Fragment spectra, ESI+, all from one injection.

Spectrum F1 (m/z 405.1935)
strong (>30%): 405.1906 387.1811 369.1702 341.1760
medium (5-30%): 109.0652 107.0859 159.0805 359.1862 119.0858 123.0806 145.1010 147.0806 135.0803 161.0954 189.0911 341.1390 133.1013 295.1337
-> Likely formula C22H28O7 ([M+H]+, ion C22H29O7+). tR 3.8 min.
Peak assignments: m/z 107.0859 C8H11+; m/z 109.0652 C7H9O+; m/z 119.0858 C9H11+; m/z 123.0806 C8H11O+; m/z 133.1013 C10H13+; m/z 135.0803 C9H11O+; m/z 145.1010 C11H13+; m/z 147.0806 C10H11O+; m/z 159.0805 C11H11O+; m/z 189.0911 C12H13O2+; m/z 295.1337 C19H19O3+; m/z 341.1390 C20H21O5+ (C2H8O2 lost); m/z 341.1760 C21H25O4+ (CH2O2 + H2O lost); m/z 359.1862 C21H27O5+ (CH2O2 lost); m/z 369.1702 C22H25O5+ (2 H2O lost); m/z 387.1811 C22H27O6+ (H2O lost); m/z 405.1906 C22H29O7+ (precursor)

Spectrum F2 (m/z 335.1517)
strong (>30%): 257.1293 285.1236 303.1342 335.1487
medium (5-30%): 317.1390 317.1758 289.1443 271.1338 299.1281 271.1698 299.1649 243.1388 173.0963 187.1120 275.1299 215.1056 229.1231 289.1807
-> Reads as calcium adduct ion (CaC15H28O4Na+). tR 3.8 min.

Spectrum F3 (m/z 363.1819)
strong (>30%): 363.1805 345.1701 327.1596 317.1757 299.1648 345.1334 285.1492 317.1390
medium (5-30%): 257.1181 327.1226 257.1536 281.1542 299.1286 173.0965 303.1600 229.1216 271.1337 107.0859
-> Likely formula C20H26O6 ([M+H]+, ion C20H27O6+). tR 3.8 min.
Peak assignments: m/z 107.0859 C8H11+; m/z 173.0965 C12H13O+; m/z 257.1181 C16H17O3+; m/z 257.1536 C17H21O2+; m/z 271.1337 C17H19O3+ (C3H8O3 lost); m/z 281.1542 C19H21O2+ (CH6O4 lost); m/z 285.1492 C18H21O3+ (C2H6O3 lost); m/z 299.1286 C18H19O4+ (C2H8O2 lost); m/z 299.1648 C19H23O3+ (CH2O2 + H2O lost); m/z 303.1600 C18H23O4+ (C2H4O2 lost); m/z 317.1390 C18H21O5+ (C2H6O lost); m/z 317.1757 C19H25O4+ (CH2O2 lost); m/z 327.1596 C20H23O4+ (2 H2O lost); m/z 345.1701 C20H25O5+ (H2O lost); m/z 363.1805 C20H27O6+ (precursor)

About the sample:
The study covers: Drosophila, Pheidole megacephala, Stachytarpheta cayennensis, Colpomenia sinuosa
MS platform: Q Exactive
Sample metadata: method: C18 reverse phase, positive mode, Q Exactive; extract: methanol (100%); latitude and longitude as deposited: 21.64 N, 158.06 W; material: seawater dissolved organic matter
Study: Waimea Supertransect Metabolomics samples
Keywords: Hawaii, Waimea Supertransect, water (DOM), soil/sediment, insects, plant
